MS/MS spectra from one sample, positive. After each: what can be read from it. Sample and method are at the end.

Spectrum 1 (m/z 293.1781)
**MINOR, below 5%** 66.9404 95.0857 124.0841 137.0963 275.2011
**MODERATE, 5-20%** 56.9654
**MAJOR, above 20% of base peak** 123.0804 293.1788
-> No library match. Candidate ion formulas, none certain: C14H29O4S+ (71% of fragment height). Top candidate: [M+H]+ of C14H28O4S. Assuming C14H29O4S+: main product ions: 137.0963 C9H13O+, 123.0804 C8H11O+, 95.0857 C7H11+. Retention time: 23.3 min.

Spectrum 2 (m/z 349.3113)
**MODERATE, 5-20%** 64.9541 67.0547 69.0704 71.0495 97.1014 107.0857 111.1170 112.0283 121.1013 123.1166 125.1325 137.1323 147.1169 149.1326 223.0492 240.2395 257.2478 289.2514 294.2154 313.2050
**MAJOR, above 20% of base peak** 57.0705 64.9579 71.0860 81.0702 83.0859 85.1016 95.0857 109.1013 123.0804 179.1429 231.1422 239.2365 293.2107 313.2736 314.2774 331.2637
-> Ion formula probably C23H41O2+. The call may need more than this one scan. Retention time: 23.4 min.
Annotated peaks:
  57.0705: C4H9+
  67.0547: C5H7+
  69.0704: C5H9+
  71.0495: C4H7O+
  71.0860: C5H11+
  81.0702: C6H9+
  83.0859: C6H11+
  85.1016: C6H13+
  95.0857: C7H11+
  97.1014: C7H13+
  107.0857: C8H11+
  109.1013: C8H13+
  111.1170: C8H15+
  121.1013: C9H13+
  123.0804: C8H11O+
  123.1166: C9H15+
  125.1325: C9H17+
  137.1323: C10H17+
  147.1169: C11H15+
  149.1326: C11H17+
  179.1429: C12H19O+
  239.2365: C16H31O+
  257.2478: C16H33O2+ (loss of C7H8)

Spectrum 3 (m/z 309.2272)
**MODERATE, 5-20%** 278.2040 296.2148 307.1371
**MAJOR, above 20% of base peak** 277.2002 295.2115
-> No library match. Candidate ion formulas, none certain: C15H33O6+ (49% of fragment height). Top candidate: [M+H]+ of C15H32O6. Retention time: 23.3 min.

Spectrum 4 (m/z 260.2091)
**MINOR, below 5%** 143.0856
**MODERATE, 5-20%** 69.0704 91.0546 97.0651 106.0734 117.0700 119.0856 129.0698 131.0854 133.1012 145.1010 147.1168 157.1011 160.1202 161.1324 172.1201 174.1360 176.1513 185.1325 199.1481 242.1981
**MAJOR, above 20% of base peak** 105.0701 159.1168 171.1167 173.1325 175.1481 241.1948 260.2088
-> Ion formula probably C18H27O+. The selected precursor is its M+1 isotope peak. Retention time: 23.5 min.

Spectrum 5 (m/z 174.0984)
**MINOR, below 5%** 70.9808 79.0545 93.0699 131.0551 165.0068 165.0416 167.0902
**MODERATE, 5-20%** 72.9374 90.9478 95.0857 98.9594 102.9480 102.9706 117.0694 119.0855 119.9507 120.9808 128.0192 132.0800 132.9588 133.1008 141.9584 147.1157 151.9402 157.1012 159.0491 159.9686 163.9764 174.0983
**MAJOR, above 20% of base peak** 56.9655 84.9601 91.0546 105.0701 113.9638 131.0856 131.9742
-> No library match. No formula scored well. Small ions: 95.0857 C7H11+. Retention time: 23.4 min.

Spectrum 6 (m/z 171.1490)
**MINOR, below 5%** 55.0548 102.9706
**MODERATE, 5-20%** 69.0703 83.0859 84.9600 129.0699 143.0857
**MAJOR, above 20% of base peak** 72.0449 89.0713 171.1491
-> Tentatively 3-Cyclohexyl-1,1-dimethylurea, CN(C)C(=O)NC1CCCCC1 (C9H18N2O, [M+H]+). Retention time: 23.5 min.
Annotated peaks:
  55.0548: C4H7+
  69.0703: C5H9+
  72.0449: C3H6NO+ (loss of C6H13N)
  83.0859: C6H11+ (loss of C3H8N2O)
  89.0713: C3H9N2O+ (loss of C6H10)
  171.1491: precursor
Candidates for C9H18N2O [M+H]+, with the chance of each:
  3-Cyclohexyl-1,1-dimethylurea, CN(C)C(=O)NC1CCCCC1: 61%
  something else: 39%

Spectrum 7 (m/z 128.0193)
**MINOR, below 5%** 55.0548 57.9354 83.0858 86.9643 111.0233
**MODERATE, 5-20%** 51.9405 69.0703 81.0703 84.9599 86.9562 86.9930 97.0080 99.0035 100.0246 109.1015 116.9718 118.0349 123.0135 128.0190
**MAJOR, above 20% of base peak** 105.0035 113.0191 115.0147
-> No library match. No formula scored well. Losses from the precursor: CO to 100.0246. Retention time: 23.4 min.

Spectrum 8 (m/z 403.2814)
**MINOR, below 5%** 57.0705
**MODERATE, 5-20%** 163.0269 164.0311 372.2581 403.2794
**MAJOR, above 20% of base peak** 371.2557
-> Tentatively the lipid MG 20:3 (C23H40O4, [M+Na]+). Another ion of the same compound would help confirm this. Retention time: 23.4 min.
Annotated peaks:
  57.0705: C4H9+
  371.2557: C22H36NaO3+ (loss of CH4O)
  403.2794: precursor

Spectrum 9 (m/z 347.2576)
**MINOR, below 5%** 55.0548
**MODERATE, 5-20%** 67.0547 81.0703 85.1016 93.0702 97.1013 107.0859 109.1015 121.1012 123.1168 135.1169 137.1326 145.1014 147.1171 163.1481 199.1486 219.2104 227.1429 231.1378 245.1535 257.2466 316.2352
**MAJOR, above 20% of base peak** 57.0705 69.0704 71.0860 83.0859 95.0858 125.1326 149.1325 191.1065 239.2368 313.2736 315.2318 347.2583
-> [M+H]+ of C22H34O3; a weak lead is Volemolide, COC12CCC3(C)C(CCC3C(C)C=CC(C)C(C)C)C1=CC(=O)O2 or something close to it. Retention time: 23.4 min.
Annotated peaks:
  55.0548: C4H7+
  57.0705: C4H9+
  67.0547: C5H7+
  69.0704: C5H9+
  71.0860: C5H11+
  81.0703: C6H9+
  83.0859: C6H11+
  85.1016: C6H13+
  93.0702: C7H9+
  95.0858: C7H11+
  97.1013: C7H13+
  107.0859: C8H11+
  109.1015: C8H13+
  121.1012: C9H13+
  123.1168: C9H15+
  125.1326: C9H17+
  135.1169: C10H15+
  137.1326: C10H17+
  145.1014: C11H13+
  147.1171: C11H15+
  149.1325: C11H17+
  163.1481: C12H19+
  191.1065: C12H15O2+
  199.1486: C15H19+
  219.2104: C16H27+
  231.1378: C15H19O2+
  239.2368: C16H31O+
  245.1535: C16H21O2+
  315.2318: C21H31O2+ (loss of CH4O)
  347.2583: precursor
Candidates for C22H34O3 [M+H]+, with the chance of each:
  Volemolide, COC12CCC3(C)C(CCC3C(C)C=CC(C)C(C)C)C1=CC(=O)O2: 43%
  COC(=O)C1=CC(=O)CCC2(C)C1CCC2C(C)C=CC(C)C(C)C: 6%
  Demethylincisterol A5, CC(=CC(C)C1CCC2C3=CC(=O)OC3(O)CCC21C)C(C)C(C)C: 4%
  something else: 47%

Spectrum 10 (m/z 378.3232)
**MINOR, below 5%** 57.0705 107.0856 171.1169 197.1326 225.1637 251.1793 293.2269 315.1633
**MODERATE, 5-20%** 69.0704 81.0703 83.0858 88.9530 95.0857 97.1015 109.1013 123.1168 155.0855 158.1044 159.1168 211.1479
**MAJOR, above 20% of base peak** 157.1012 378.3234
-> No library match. No formula scored well. Small ions: 171.1169 C13H15+, 159.1168 C12H15+, 157.1012 C12H13+, 155.0855 C12H11+, 123.1168 C9H15+, 109.1013 C8H13+, 97.1015 C7H13+, 95.0857 C7H11+, 83.0858 C6H11+, 81.0703 C6H9+, 69.0704 C5H9+. Retention time: 23.5 min.

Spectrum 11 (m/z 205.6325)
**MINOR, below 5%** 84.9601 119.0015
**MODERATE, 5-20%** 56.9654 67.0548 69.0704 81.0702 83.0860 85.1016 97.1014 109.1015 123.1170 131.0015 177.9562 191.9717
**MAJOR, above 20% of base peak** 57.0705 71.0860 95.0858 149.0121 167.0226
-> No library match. No formula scored well. Retention time: 23.4 min.

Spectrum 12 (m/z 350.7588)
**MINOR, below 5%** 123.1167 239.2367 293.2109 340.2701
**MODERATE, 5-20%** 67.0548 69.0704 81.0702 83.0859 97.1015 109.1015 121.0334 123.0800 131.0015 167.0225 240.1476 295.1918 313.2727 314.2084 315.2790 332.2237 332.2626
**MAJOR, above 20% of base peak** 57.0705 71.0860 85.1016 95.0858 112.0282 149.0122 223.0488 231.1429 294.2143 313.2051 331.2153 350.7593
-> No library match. No formula scored well. Small ions: 109.1015 C8H13+, 97.1015 C7H13+, 95.0858 C7H11+, 85.1016 C6H13+, 83.0859 C6H11+, 81.0702 C6H9+, 71.0860 C5H11+, 69.0704 C5H9+, 67.0548 C5H7+, 57.0705 C4H9+. Retention time: 23.4 min.

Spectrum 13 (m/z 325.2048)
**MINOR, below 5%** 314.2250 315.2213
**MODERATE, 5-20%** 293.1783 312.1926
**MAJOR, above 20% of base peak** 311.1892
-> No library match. Candidate ion formulas, none certain: C15H33O5S+ (58% of fragment height). Losses from the precursor: CH4O to 293.1783. Retention time: 23.3 min.

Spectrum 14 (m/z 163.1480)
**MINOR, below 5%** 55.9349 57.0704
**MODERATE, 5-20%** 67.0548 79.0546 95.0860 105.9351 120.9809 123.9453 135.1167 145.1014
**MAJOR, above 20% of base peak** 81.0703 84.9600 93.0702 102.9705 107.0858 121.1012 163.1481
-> Ion formula C12H19+; adduct and structure open. Retention time: 23.5 min.
Annotated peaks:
  57.0704: C4H9+
  67.0548: C5H7+ (loss of C7H12)
  79.0546: C6H7+ (loss of C6H12)
  81.0703: C6H9+ (loss of C6H10)
  93.0702: C7H9+ (loss of C5H10)
  95.0860: C7H11+ (loss of C5H8)
  107.0858: C8H11+ (loss of C4H8)
  121.1012: C9H13+ (loss of C3H6)
  135.1167: C10H15+ (loss of C2H4)
  163.1481: precursor

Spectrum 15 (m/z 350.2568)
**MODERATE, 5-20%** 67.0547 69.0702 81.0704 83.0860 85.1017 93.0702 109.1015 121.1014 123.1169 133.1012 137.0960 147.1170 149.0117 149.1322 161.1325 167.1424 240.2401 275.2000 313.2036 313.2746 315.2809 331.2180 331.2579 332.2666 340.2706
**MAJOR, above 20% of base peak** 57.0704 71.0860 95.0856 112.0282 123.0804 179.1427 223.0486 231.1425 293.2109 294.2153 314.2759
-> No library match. No formula scored well. Small ions: 161.1325 C12H17+, 149.1322 C11H17+, 147.1170 C11H15+, 133.1012 C10H13+, 123.1169 C9H15+, 123.0804 C8H11O+, 121.1014 C9H13+, 109.1015 C8H13+, 95.0856 C7H11+, 93.0702 C7H9+, 85.1017 C6H13+, 83.0860 C6H11+, 81.0704 C6H9+, 71.0860 C5H11+, 69.0702 C5H9+, 67.0547 C5H7+, 57.0704 C4H9+. Retention time: 23.4 min.

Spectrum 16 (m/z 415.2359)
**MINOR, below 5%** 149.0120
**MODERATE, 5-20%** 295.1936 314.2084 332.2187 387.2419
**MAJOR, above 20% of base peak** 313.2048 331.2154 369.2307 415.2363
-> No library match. Candidate ion formulas, none certain: C20H36N2O5P+ (86% of fragment height). Losses from the precursor: CH2O2 to 369.2307. Retention time: 23.3 min.

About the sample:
Organism or sample type: Pavona decussata
Acquired on: ThermoTM Q-ExactiveTM mass spectrometer
Study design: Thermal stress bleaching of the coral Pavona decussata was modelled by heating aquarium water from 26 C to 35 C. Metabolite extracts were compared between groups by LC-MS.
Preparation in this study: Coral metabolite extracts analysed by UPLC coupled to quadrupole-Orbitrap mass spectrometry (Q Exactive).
Material: coral
Project: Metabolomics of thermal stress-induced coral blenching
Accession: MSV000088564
